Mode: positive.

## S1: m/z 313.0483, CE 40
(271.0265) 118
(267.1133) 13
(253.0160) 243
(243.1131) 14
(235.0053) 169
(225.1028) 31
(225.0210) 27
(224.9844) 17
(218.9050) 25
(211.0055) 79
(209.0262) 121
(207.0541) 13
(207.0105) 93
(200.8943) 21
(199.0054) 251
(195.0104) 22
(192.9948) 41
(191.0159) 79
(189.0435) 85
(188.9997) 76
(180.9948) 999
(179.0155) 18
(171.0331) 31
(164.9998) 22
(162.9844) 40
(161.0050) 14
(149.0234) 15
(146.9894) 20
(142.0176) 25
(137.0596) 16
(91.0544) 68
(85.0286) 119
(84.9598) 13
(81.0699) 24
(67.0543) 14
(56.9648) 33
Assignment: Fragments with one fitting formula: 91.0544 C7H7+, 85.0286 C4H5O2+.

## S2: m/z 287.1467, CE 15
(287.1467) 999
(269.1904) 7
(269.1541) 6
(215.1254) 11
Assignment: Composition C12H24NaO6+; not identified further.

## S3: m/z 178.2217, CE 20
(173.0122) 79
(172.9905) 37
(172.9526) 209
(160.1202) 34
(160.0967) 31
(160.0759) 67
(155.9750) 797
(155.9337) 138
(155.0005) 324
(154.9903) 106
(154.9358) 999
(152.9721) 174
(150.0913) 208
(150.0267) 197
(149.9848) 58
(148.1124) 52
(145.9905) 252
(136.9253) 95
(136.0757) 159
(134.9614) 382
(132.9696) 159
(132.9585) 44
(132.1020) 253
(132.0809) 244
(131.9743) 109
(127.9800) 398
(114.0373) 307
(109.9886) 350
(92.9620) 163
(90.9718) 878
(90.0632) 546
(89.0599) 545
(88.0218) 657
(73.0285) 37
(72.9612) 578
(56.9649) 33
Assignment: No confident match or formula.

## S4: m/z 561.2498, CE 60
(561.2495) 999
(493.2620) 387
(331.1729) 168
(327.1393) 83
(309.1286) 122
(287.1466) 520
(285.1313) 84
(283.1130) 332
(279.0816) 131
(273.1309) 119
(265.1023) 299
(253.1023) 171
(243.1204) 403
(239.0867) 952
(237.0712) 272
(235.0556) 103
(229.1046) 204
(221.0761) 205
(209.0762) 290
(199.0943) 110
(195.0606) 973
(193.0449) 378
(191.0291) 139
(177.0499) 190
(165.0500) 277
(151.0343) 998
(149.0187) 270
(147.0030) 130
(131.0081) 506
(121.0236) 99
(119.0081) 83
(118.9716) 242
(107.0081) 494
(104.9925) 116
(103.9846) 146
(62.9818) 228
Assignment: Formula candidates: C23H46O11PS+ 0.14.

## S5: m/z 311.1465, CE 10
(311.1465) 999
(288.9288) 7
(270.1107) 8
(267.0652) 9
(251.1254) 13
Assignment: Tentative composition C14H24NaO6+.

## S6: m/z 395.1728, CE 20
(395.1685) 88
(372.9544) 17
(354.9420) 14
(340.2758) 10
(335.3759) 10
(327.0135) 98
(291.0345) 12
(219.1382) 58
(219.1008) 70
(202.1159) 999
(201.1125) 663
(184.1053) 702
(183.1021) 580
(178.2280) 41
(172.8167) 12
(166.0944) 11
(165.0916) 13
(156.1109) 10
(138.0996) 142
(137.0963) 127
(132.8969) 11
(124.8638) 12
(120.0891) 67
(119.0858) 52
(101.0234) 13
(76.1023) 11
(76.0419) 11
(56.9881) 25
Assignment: Fragments with one fitting formula: 137.0963 C9H13O+, 119.0858 C9H11+.

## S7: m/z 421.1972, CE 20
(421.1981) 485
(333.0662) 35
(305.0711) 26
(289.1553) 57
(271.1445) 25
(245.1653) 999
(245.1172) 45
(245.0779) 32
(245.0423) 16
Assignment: Neutral losses: C6H8O6 to 245.1653. Formula candidates: C21H29N2O7+ 0.67. The first would be C21H28N2O7 as [M+H]+. If C21H29N2O7+: peaks explained: 289.1553 C16H21N2O3+, 245.1653 C15H21N2O+, 245.1172 C15H17O3+.

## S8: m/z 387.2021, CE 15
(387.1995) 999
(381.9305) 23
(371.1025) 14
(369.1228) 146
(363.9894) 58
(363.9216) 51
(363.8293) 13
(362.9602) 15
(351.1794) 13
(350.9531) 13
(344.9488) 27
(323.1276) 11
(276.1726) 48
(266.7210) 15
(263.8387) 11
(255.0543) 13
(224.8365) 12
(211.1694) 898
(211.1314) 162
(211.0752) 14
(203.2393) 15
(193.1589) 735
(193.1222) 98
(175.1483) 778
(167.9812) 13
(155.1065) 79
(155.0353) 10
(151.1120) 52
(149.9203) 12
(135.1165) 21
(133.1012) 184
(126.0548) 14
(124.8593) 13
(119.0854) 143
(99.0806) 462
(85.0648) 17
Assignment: Neutral losses: C6H8O6 to 211.1694. Formula candidates: C19H31O8+ 0.80. The first would be C19H30O8 as [M+H]+. If C19H31O8+: fragments: 211.1694 C13H23O2+, 193.1589 C13H21O+, 193.1222 C12H17O2+, 175.1483 C13H19+, 155.1065 C9H15O2+, 151.1120 C10H15O+, 133.1012 C10H13+, 119.0854 C9H11+, 99.0806 C6H11O+.

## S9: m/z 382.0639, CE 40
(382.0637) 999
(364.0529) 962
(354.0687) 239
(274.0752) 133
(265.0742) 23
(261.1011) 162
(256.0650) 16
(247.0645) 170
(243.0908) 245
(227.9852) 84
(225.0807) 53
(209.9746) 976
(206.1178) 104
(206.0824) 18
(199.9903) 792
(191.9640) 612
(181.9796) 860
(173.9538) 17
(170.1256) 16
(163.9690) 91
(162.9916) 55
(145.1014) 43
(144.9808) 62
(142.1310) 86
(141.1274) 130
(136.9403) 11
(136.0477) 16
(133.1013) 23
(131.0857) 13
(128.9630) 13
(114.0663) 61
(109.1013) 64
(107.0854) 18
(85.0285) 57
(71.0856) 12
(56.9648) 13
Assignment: Neutral losses: H2O to 364.0529, CO to 354.0687. Fragments with one fitting formula: 141.1274 C9H17O+, 114.0663 C4H8N3O+, 109.1013 C8H13+, 85.0285 C4H5O2+.

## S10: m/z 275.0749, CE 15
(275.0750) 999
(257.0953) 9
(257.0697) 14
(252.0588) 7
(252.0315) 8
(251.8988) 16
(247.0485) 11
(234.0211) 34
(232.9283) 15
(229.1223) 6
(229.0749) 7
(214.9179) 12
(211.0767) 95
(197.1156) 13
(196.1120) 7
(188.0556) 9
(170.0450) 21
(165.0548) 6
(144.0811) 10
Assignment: Fragments with one fitting formula: 170.0450 C7H8NO4+.

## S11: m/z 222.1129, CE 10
(222.1130) 708 C12H16NO3+ (precursor)
(217.0750) 51
(210.0660) 18
(204.1024) 999 C12H14NO2+ (loss of H2O)
(204.0658) 27
(199.0646) 109
(199.0281) 24
(199.0062) 16
(198.9881) 18
(197.0242) 17
(194.1181) 16
(194.0929) 31
(181.0719) 18
(166.0264) 14
(163.0948) 33
(162.8868) 13
(162.0916) 17
(161.8616) 13
(155.8789) 12
(135.0999) 36
(122.0966) 33
(105.0702) 63 C8H9+ (loss of C4H7NO3)
Assignment: Ion C12H16NO3+, likely [M+H]+ of C12H15NO3; structure open. Confidence 0.75.

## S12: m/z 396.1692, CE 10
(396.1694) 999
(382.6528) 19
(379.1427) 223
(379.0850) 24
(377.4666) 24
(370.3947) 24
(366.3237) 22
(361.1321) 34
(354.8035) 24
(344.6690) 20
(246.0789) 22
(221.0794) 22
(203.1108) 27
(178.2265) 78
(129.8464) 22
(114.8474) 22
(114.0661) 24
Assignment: Neutral losses: NH3 to 379.1427, H2O + NH3 to 361.1321. Fragments with one fitting formula: 114.0661 C4H8N3O+.

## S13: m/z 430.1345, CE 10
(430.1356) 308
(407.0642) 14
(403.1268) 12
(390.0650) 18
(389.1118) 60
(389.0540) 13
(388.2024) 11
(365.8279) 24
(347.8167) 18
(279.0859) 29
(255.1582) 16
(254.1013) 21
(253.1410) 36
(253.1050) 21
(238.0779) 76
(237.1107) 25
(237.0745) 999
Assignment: Composition C18H24NO11+; not identified further. This scan alone may not settle the call.

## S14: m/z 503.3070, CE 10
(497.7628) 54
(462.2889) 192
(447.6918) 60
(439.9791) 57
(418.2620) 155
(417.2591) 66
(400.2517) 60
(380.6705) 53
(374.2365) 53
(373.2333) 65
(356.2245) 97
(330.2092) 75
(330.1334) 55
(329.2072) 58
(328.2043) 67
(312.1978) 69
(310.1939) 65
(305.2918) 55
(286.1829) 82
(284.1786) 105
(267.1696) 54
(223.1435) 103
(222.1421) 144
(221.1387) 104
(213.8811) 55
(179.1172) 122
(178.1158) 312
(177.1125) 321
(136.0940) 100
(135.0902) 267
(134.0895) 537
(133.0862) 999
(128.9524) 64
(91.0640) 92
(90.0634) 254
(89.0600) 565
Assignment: [M+H]+ of C22H46O12, probably undecaethylene glycol, OCCOCCOCCOCCOCCOCCOCCOCCOCCOCCOCCO.

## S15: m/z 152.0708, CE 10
(152.0709) 999 C8H10NO2+ (precursor)
(147.0310) 7
(129.0201) 8
(110.0604) 67 C6H8NO+ (loss of C2H2O)
(107.9602) 5
Assignment: [M+H]+ of C8H9NO2, probably Acetaminophen, CC(=O)Nc1ccc(O)cc1. Confidence 0.87.
Candidates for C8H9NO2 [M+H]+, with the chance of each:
  0.87 Acetaminophen, CC(=O)Nc1ccc(O)cc1
  0.13 not listed

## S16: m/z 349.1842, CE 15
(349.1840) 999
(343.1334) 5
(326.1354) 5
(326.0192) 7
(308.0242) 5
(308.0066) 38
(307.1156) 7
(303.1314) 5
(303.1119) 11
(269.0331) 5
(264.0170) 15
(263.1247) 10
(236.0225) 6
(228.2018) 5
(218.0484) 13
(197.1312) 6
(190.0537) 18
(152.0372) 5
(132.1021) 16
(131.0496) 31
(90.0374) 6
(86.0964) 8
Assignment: Fragments with one fitting formula: 132.1021 C6H14NO2+, 86.0964 C5H12N+. Commonly read as 86.0964 (leucine or isoleucine immonium), though other structures fit.

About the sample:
Organism listed for the study: Homo sapiens
Dataset: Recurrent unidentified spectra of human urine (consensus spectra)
